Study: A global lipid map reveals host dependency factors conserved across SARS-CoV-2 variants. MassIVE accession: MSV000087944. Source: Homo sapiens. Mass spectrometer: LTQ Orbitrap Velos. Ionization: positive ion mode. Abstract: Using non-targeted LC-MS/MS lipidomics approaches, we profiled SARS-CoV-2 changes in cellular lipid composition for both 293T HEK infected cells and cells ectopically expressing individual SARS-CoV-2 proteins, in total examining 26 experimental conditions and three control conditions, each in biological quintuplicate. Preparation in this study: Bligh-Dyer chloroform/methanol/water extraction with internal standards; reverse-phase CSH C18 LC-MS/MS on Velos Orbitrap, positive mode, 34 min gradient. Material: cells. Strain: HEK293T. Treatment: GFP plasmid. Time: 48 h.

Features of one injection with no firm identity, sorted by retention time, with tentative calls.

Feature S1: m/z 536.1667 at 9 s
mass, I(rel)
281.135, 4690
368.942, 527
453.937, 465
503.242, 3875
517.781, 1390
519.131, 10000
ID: Reads as siloxane background ion. A better scan would help confirm this.

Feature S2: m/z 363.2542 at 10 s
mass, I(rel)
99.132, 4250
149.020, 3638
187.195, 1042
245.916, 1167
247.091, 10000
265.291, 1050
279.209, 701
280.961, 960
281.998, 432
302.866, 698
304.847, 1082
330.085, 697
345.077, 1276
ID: Ion formula probably C22H35O4+. A better scan would help confirm this. Much of the strong signal is not assigned to this ion.

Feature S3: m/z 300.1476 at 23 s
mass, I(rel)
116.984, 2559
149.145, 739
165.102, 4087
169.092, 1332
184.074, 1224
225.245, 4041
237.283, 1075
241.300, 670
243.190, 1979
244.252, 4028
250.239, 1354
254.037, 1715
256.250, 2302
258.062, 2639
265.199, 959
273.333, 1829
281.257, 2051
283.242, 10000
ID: Ion formula probably C14H23ClN3O2+. A better scan would help confirm this. Much of the strong signal is not assigned to this ion.

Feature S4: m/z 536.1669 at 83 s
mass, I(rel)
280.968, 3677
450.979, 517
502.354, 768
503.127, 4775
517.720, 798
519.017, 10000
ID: Reads as siloxane background ion. A better scan would help confirm this.

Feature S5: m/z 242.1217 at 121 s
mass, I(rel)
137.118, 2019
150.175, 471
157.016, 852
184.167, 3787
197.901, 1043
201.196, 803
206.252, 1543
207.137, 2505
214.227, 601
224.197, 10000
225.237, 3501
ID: Ion formula probably C12H20NO2S+. A better scan would help confirm this. Much of the strong signal is not assigned to this ion.

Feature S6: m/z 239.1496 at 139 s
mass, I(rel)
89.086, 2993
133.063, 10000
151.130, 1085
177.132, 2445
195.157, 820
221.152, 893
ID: Ion formula C10H23O6+; adduct and structure open. A better scan would help confirm this. Much of the strong signal is not assigned to this ion.

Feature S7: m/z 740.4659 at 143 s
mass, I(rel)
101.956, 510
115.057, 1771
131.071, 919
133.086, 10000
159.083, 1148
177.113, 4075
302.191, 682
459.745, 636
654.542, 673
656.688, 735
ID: Likely HO-PEG16-OH, OCCOCCOCCOCCOCCOCCOCCOCCOCCOCCOCCOCCOCCOCCOCCOCCO or a close isomer (C32H66O17, [M+NH4]+). Likely class: Organooxygen compounds. A better scan would help confirm this.
Assigned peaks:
131.071 C6H11O3+
133.086 C6H13O3+
177.113 C8H17O4+
302.191 C22H24N+
Chance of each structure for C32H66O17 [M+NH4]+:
HO-PEG16-OH, OCCOCCOCCOCCOCCOCCOCCOCCOCCOCCOCCOCCOCCOCCOCCOCCO (35%)
not listed (65%)

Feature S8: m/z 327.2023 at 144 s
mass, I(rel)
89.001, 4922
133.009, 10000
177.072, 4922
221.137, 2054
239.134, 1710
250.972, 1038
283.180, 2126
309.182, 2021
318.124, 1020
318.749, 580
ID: Ion formula probably C14H31O8+. A better scan would help confirm this. Much of the strong signal is not assigned to this ion.

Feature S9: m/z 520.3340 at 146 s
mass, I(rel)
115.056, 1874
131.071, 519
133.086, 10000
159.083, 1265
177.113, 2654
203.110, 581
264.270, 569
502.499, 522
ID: [M+NH4]+ of C22H46O12, probably undecaethylene glycol, OCCOCCOCCOCCOCCOCCOCCOCCOCCOCCOCCO.
Assigned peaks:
131.071 C6H11O3+
133.086 C6H13O3+ (*CCOCCOCCO)
177.113 C8H17O4+ (*CCOCCOCCOCCO)
264.270 C18H34N+
Chance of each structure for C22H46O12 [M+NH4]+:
undecaethylene glycol, OCCOCCOCCOCCOCCOCCOCCOCCOCCOCCOCCO (80%)
not listed (20%)

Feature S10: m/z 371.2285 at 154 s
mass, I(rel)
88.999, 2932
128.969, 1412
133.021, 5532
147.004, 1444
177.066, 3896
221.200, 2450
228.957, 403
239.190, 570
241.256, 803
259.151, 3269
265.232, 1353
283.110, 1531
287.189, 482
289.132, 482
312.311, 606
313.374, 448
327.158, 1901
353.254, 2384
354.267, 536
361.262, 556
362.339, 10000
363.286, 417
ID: Ion formula probably C16H35O9+. A better scan would help confirm this. Much of the strong signal is not assigned to this ion.

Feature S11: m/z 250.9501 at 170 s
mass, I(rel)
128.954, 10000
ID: Reads as inorganic or metal-containing ion.

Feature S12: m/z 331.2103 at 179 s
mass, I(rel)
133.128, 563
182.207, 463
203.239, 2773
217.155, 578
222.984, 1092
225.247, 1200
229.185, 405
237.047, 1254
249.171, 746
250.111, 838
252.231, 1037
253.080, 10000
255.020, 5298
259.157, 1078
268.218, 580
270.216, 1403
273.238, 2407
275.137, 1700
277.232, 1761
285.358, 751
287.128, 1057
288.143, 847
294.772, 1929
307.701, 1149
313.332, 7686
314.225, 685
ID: Ion formula probably C15H32NaO6+. This ion alone may not settle the call. Much of the strong signal is not assigned to this ion.

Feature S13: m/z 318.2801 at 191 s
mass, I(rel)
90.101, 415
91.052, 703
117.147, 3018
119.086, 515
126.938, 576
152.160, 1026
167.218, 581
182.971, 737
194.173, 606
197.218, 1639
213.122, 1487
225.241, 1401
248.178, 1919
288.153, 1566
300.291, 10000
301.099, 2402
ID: Ion formula probably C21H36NO+. A better scan would help confirm this. Much of the strong signal is not assigned to this ion.

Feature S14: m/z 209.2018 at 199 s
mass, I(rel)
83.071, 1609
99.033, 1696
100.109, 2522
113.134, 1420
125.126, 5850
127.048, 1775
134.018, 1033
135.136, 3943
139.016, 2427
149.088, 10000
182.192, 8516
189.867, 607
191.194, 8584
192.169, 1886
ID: Ion formula probably C13H25N2+. A better scan would help confirm this. Much of the strong signal is not assigned to this ion.

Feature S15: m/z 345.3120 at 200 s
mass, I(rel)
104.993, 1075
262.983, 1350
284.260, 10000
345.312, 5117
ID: Candidate ion formulas, none certain: C19H41N2O3+ (score 0.11, explains 31%).

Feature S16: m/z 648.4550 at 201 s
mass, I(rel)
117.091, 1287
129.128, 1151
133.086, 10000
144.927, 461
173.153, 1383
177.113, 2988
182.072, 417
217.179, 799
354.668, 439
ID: Small ions: 133.086 C6H13O3+, 129.128 C8H17O+, 117.091 C6H13O2+.

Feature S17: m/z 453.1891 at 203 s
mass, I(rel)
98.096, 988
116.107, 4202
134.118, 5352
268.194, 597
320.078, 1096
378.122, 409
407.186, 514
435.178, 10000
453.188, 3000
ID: Neutral losses: H2O to 435.178. Small ions: 134.118 C6H16NO2+, 116.107 C6H14NO+, 98.096 C6H12N+.

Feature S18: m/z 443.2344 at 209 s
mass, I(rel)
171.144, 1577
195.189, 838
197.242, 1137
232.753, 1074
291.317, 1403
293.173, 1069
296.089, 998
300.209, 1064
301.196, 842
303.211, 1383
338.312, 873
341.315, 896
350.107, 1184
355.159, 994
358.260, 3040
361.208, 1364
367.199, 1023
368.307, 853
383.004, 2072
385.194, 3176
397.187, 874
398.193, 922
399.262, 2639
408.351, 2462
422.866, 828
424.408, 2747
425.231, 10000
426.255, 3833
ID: Ion formula probably C28H31N2O3+. Much of the strong signal is not assigned to this ion.

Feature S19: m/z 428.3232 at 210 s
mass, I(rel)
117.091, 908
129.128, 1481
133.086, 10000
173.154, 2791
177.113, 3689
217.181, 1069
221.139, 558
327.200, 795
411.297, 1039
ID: Tentatively CCCCCCOCCOCCOCCOCCOCCOCCOCCO (C20H42O8, [M+NH4]+).
Assigned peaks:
117.091 C6H13O2+
129.128 C8H17O+
133.086 C6H13O3+
173.154 C10H21O2+
177.113 C8H17O4+
217.181 C12H25O3+
221.139 C10H21O5+
411.297 C20H43O8+ loss of NH3
Chance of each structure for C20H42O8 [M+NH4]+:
CCCCCCOCCOCCOCCOCCOCCOCCOCCO (51%)
CCC(C)CCOCCOCCOCCOCCOCCOCCOCCO (10%)
CC(C)(C)CCOCCOCCOCCOCCOCCOCCOCCO (6%)
CCCC(C)COCCOCCOCCOCCOCCOCCOCCO (3%)
not listed (30%)
